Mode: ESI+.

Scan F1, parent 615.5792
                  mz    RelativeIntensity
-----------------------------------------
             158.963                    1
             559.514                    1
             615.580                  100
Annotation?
Likely inorganic or metal-containing ion. This scan alone may not settle the call. Observed at 708 s.

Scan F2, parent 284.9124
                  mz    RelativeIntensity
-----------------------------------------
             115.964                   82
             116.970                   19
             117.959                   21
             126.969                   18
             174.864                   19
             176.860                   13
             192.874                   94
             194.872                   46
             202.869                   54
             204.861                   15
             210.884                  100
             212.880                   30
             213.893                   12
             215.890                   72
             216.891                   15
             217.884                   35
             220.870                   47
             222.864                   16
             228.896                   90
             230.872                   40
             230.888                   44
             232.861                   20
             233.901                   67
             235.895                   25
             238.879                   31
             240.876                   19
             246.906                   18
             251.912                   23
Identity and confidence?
Likely inorganic or metal-containing ion. Observed at 645 s.

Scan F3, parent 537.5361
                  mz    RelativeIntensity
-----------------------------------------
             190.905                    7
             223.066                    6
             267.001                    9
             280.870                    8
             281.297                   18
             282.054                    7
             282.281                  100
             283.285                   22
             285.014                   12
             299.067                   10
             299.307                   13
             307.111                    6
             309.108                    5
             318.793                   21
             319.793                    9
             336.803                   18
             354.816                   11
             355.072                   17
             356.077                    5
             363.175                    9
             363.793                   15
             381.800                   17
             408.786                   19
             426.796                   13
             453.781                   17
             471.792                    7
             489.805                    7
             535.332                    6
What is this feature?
Tentatively N-[2-(hexadecanoylamino)ethyl]hexadecanamide, CCCCCCCCCCCCCCCC(=O)NCCNC(=O)CCCCCCCCCCCCCCC or a related isomer (C34H68N2O2, [M+H]+). Much of the strong signal is not assigned to this ion. Observed at 646 s.

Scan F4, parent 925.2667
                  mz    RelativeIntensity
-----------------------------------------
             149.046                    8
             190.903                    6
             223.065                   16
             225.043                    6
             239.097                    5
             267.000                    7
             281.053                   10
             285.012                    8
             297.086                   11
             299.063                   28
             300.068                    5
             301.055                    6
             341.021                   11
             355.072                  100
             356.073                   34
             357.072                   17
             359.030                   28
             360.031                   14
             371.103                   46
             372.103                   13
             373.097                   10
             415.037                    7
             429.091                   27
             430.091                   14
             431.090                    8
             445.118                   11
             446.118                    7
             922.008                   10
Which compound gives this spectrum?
Likely siloxane background ion. Observed at 650 s.

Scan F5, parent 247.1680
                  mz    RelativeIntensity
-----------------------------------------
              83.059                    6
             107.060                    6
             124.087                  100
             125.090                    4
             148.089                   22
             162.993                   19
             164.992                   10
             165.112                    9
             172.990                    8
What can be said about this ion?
Composition C12H19N6+; not identified further. This scan alone may not settle the call. Observed at 728 s.
Fragment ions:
107.060 C6H7N2+
124.087 C6H10N3+
148.089 C8H10N3+ (loss of C4H9N3)

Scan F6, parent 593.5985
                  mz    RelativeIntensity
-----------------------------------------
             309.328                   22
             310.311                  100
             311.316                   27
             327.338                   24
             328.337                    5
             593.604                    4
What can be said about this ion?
[M+H]+ of C38H76N2O2; probably CCCCCCCCCCCCCCCCCC(=O)NCCNC(=O)CCCCCCCCCCCCCCCCC or a near isomer. Observed at 706 s.
Chance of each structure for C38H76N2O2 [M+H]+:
0.75 CCCCCCCCCCCCCCCCCC(=O)NCCNC(=O)CCCCCCCCCCCCCCCCC
0.25 not listed
Fragment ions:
309.328 C20H41N2+
310.311 C20H40NO+
327.338 C20H43N2O+
593.604 C38H77N2O2+ (precursor)

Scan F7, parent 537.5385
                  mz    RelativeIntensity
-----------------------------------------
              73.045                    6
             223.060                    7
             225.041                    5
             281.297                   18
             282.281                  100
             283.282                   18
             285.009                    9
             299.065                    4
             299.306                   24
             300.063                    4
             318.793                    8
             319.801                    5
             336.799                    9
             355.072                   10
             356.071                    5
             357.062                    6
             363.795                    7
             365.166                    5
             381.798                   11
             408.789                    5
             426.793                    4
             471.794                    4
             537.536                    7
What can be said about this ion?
Tentatively N-[2-(hexadecanoylamino)ethyl]hexadecanamide, CCCCCCCCCCCCCCCC(=O)NCCNC(=O)CCCCCCCCCCCCCCC or a related isomer (C34H68N2O2, [M+H]+). Likely class: Fatty Acyls. Observed at 615 s.
Chance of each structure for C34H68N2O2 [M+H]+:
0.67 N-[2-(hexadecanoylamino)ethyl]hexadecanamide, CCCCCCCCCCCCCCCC(=O)NCCNC(=O)CCCCCCCCCCCCCCC
0.33 not listed
Fragment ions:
281.297 C18H37N2+
282.281 C18H36NO+
299.306 C18H39N2O+
537.536 C34H69N2O2+ (precursor)

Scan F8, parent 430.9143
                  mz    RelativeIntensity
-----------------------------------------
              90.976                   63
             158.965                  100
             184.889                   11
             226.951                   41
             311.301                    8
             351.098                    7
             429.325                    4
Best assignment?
Likely inorganic or metal-containing ion. Observed at 730 s.

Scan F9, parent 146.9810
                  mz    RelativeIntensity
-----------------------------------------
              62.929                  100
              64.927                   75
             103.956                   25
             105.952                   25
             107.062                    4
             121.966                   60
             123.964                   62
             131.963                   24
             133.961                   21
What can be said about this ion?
Likely inorganic or metal-containing ion. Observed at 677 s.

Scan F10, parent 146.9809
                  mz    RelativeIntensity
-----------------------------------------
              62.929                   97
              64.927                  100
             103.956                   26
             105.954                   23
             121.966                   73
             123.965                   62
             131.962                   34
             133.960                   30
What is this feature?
Likely inorganic or metal-containing ion. Observed at 729 s.

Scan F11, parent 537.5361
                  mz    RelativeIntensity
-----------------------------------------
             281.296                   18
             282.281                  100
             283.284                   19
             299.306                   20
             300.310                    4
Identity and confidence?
Tentatively N-[2-(hexadecanoylamino)ethyl]hexadecanamide, CCCCCCCCCCCCCCCC(=O)NCCNC(=O)CCCCCCCCCCCCCCC or a related isomer (C34H68N2O2, [M+H]+). Likely class: Fatty Acyls. Observed at 685 s.
Chance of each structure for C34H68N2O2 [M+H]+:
0.68 N-[2-(hexadecanoylamino)ethyl]hexadecanamide, CCCCCCCCCCCCCCCC(=O)NCCNC(=O)CCCCCCCCCCCCCCC
0.32 not listed
Fragment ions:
281.296 C18H37N2+
282.281 C18H36NO+
299.306 C18H39N2O+

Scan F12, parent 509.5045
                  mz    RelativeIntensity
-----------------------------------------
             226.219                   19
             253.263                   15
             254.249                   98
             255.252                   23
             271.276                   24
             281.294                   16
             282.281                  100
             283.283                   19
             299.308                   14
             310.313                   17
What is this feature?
Tentatively N-[2-(tetradecanoylamino)ethyl]hexadecanamide, CCCCCCCCCCCCCCCC(=O)NCCNC(=O)CCCCCCCCCCCCC or a related isomer (C32H64N2O2, [M+H]+). Likely class: Fatty Acyls. Observed at 636 s.
Chance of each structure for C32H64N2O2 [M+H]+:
0.50 N-[2-(tetradecanoylamino)ethyl]hexadecanamide, CCCCCCCCCCCCCCCC(=O)NCCNC(=O)CCCCCCCCCCCCC
0.50 not listed
Fragment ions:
226.219 C14H28NO+
254.249 C16H32NO+
271.276 C16H35N2O+
282.281 C18H36NO+
299.308 C18H39N2O+
310.313 C20H40NO+

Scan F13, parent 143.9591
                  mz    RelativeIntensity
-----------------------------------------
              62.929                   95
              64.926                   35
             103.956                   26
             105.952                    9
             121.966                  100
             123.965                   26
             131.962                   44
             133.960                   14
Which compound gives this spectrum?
Likely inorganic or metal-containing ion. Observed at 702 s.

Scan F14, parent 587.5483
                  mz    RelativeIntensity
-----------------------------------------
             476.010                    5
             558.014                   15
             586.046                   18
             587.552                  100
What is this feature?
Likely inorganic or metal-containing ion. This scan alone may not settle the call. Observed at 614 s.

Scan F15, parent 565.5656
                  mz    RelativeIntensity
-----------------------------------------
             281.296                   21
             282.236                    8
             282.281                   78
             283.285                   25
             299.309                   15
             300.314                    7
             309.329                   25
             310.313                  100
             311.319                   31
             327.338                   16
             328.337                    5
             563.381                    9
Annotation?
[M+H]+ of C36H72N2O2; probably N-[2-(hexadecanoylamino)ethyl]octadecanamide, CCCCCCCCCCCCCCCCCC(=O)NCCNC(=O)CCCCCCCCCCCCCCC or a near isomer. Likely class: Fatty Acyls. Observed at 645 s.
Chance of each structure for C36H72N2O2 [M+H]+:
0.73 N-[2-(hexadecanoylamino)ethyl]octadecanamide, CCCCCCCCCCCCCCCCCC(=O)NCCNC(=O)CCCCCCCCCCCCCCC
0.27 not listed
Fragment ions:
281.296 C18H37N2+
282.281 C18H36NO+
299.309 C18H39N2O+
309.329 C20H41N2+
310.313 C20H40NO+
327.338 C20H43N2O+

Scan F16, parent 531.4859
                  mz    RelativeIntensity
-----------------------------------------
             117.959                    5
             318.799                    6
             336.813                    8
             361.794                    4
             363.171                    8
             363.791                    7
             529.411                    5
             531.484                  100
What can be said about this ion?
Composition C32H64N2NaO2+; not identified further. Another ion of the same compound would help confirm this. Observed at 636 s.

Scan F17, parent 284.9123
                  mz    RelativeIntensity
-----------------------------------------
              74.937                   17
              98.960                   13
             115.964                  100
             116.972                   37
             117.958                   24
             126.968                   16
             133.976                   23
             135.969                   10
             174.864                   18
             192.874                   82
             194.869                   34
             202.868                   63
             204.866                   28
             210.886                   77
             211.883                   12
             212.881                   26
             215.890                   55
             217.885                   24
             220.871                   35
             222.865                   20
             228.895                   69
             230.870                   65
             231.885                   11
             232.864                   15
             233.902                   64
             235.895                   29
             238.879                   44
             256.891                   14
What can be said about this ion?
Likely inorganic or metal-containing ion. Observed at 673 s.

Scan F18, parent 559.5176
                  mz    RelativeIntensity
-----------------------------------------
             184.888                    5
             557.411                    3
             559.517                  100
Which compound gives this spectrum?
Likely inorganic or metal-containing ion. This scan alone may not settle the call. Observed at 715 s.

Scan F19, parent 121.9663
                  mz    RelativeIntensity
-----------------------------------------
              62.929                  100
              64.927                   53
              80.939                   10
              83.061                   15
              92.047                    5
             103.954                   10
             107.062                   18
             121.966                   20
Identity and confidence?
Likely inorganic or metal-containing ion. Observed at 729 s.

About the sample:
Species: Acinonyx jubatus
Instrument: maXis
Study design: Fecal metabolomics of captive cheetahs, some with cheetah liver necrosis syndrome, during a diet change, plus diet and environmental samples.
Health: healthy
Material: feces
Title: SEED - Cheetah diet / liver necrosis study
Keywords: cheetah, liver, diet, food, fecal
